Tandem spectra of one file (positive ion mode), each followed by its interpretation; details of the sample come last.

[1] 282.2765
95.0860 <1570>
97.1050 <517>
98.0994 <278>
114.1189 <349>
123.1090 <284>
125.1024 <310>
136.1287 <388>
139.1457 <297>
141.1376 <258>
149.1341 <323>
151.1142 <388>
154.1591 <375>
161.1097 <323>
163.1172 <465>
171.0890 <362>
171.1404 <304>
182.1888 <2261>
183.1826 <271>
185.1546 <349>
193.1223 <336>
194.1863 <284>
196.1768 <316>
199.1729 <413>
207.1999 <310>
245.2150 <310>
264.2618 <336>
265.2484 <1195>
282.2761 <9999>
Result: Ion formula probably C18H36NO+. Eluted at 478 s.

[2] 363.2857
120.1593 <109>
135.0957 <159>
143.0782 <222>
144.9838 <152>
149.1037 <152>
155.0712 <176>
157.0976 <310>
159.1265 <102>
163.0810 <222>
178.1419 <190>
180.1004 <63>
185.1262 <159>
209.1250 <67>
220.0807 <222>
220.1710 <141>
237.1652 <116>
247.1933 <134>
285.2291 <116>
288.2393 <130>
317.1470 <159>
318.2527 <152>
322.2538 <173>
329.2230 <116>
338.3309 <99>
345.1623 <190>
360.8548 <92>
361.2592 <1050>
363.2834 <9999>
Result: Composition C21H40NaO3+; not identified further. Another ion of the same compound would help confirm this. Eluted at 478 s.

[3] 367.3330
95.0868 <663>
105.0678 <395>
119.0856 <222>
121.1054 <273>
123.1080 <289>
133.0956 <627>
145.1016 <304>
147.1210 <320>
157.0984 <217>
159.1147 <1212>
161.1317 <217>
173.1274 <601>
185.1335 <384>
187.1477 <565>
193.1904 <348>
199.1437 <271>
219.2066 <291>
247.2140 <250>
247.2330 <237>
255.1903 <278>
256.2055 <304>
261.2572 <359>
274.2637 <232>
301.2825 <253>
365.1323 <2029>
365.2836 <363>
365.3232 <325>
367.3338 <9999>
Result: Ion formula probably C27H43+. A better scan would help confirm this. Eluted at 479 s.

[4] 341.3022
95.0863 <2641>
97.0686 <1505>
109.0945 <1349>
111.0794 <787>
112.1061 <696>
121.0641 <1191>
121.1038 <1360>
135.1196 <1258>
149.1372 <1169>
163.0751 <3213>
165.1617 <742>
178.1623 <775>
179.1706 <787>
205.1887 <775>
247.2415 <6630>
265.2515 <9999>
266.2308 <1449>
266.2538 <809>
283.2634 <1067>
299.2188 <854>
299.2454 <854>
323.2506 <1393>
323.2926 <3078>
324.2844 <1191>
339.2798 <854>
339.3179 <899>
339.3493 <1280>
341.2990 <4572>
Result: Ion formula probably C21H41O3+. Eluted at 482 s.
Peak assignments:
- m/z 95.0863 C7H11+
- m/z 111.0794 C7H11O+
- m/z 121.0641 C8H9O+
- m/z 247.2415 C18H31+
- m/z 265.2515 C18H33O+
- m/z 283.2634 C18H35O2+
- m/z 323.2926 C21H39O2+

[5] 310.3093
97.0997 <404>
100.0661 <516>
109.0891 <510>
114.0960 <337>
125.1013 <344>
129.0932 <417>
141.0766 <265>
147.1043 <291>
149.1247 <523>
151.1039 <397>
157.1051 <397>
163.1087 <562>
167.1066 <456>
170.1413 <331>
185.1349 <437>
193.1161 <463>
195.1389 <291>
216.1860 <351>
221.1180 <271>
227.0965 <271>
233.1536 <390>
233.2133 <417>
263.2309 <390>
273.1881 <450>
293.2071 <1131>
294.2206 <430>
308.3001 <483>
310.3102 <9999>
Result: Ion formula probably C20H40NO+. A better scan would help confirm this. Eluted at 482 s.

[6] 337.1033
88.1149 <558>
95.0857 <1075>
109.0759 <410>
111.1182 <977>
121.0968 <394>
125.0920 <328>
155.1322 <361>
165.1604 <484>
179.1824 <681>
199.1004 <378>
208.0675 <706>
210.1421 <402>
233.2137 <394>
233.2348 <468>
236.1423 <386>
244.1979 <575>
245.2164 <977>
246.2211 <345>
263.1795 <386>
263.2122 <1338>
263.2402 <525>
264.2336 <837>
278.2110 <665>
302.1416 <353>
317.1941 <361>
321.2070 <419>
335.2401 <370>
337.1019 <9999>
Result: Composition C18H18NaO5+; not identified further. Another ion of the same compound would help confirm this. Eluted at 482 s.

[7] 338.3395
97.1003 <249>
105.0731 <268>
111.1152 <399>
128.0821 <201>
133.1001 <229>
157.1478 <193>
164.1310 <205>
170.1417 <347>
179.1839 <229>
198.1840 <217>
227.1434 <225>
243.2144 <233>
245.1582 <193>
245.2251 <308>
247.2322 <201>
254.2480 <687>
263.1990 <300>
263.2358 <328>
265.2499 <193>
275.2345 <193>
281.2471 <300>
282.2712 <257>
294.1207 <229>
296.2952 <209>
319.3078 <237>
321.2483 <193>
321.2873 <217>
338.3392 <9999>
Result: Composition C22H44NO+; not identified further. A better scan would help confirm this. Eluted at 485 s.

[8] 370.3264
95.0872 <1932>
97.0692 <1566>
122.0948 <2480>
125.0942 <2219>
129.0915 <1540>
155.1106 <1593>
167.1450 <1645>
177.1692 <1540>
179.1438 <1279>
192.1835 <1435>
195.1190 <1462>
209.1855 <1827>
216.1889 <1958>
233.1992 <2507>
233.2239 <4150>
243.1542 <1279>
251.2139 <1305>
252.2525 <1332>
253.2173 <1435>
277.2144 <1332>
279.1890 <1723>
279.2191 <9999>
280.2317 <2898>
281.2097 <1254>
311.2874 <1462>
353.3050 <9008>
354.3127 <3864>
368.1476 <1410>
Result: Low-mass fragments fit 167.1450 C11H19O+, 95.0872 C7H11+. Eluted at 485 s.

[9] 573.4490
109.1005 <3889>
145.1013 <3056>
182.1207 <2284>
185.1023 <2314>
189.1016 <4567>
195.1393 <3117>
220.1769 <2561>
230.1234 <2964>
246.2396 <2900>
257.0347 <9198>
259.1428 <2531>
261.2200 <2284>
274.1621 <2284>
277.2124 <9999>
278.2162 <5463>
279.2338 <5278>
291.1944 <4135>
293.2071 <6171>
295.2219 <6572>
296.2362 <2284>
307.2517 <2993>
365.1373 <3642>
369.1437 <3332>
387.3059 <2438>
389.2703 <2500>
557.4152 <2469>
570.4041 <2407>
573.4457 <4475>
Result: Ion formula probably C36H61O5+. A better scan would help confirm this. Much of the strong signal is not assigned to this ion. Eluted at 485 s.

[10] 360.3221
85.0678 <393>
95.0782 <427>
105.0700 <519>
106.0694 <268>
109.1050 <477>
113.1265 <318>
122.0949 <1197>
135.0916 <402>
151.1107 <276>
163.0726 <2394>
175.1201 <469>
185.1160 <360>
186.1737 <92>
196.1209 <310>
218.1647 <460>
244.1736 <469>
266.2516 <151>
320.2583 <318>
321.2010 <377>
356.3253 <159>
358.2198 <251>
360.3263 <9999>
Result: Composition C24H42NO+; not identified further. A better scan would help confirm this. Eluted at 486 s.

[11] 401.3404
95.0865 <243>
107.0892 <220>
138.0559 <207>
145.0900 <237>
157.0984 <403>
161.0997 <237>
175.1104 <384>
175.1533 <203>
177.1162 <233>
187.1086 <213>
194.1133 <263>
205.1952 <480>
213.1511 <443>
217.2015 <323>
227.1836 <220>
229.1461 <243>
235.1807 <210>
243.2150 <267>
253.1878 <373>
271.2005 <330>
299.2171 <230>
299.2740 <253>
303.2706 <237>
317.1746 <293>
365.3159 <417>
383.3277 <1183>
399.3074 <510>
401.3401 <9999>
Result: Ion formula probably C27H45O2+. Eluted at 487 s.

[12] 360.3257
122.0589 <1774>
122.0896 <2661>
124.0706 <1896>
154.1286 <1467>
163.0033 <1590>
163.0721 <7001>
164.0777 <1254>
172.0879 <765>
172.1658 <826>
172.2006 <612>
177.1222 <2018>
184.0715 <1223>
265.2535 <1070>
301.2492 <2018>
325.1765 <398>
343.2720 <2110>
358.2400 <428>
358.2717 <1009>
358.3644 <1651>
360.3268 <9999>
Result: Composition C24H42NO+; not identified further. A better scan would help confirm this. Much of the strong signal is not assigned to this ion. Eluted at 487 s.

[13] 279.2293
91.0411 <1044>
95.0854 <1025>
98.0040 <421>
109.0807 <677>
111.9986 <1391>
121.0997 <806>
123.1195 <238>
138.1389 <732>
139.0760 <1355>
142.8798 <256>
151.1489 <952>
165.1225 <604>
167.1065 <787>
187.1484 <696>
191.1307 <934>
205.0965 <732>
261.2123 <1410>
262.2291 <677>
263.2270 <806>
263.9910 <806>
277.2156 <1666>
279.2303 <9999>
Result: Ion formula probably C18H31O2+. A better scan would help confirm this. Eluted at 487 s.

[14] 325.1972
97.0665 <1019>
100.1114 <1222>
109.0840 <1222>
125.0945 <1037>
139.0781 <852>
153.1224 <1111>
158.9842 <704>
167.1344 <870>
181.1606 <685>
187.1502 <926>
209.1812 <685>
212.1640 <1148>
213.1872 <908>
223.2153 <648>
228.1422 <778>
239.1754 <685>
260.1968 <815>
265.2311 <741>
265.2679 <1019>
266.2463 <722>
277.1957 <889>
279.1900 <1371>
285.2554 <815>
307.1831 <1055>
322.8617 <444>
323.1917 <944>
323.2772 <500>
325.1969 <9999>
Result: Neutral losses: CH4S to 277.1957. Low-mass fragments fit 100.1114 C6H14N+, 97.0665 C6H9O+. Eluted at 487 s.

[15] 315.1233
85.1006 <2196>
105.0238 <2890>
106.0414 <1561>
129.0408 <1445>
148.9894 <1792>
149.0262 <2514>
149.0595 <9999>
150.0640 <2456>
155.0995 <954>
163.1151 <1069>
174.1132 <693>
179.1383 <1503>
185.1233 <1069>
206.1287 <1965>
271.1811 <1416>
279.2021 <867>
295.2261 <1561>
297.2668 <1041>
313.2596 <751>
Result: Ion formula probably C18H19O5+. A better scan would help confirm this. Much of the strong signal is not assigned to this ion. Eluted at 488 s.

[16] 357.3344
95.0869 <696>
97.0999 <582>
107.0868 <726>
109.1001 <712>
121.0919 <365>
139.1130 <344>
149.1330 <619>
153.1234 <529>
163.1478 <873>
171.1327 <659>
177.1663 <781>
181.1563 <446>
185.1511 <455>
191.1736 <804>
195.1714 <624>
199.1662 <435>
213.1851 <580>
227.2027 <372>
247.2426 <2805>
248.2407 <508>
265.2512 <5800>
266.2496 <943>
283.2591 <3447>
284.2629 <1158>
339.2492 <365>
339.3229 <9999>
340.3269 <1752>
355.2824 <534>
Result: Ion formula probably C22H45O3+. A better scan would help confirm this. Much of the strong signal is not assigned to this ion. Eluted at 490 s.

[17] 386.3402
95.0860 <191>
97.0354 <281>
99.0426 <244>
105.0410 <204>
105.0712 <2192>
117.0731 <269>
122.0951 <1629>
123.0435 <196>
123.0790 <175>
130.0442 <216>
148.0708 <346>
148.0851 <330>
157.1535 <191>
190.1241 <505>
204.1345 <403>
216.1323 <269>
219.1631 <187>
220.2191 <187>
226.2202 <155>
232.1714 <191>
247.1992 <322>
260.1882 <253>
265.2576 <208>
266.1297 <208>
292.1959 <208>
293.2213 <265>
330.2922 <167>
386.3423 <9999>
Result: C26H44NO+; most likely C26H43NO as [M+H]+. No structure assigned. Eluted at 492 s.
Peak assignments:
- m/z 95.0860 C7H11+
- m/z 105.0712 C8H9+
- m/z 122.0951 C8H12N+
- m/z 123.0790 C8H11O+
- m/z 190.1241 C12H16NO+
- m/z 232.1714 C15H22NO+
- m/z 386.3423 C26H44NO+ precursor

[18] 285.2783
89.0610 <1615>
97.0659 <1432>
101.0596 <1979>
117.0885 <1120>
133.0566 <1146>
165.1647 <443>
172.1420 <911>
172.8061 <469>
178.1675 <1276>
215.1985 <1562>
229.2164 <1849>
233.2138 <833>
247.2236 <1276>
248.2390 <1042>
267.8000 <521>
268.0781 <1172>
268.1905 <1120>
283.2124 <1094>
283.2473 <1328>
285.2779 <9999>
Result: Ion formula probably C18H37O2+. Eluted at 492 s.

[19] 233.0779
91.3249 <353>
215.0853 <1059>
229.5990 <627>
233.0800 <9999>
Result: Ion formula probably C11H14NaO4+. Another ion of the same compound would help confirm this. Eluted at 492 s.

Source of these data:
Species: Homo sapiens
Instrument: maXis
Study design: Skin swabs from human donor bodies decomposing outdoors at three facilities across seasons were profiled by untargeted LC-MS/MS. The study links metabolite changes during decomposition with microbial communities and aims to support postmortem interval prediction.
Material: skin swab
Method: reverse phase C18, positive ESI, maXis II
Clinical group: deceased
Extract: 80% methanol
Treatment: decomposition of donor body outdoors
Dataset: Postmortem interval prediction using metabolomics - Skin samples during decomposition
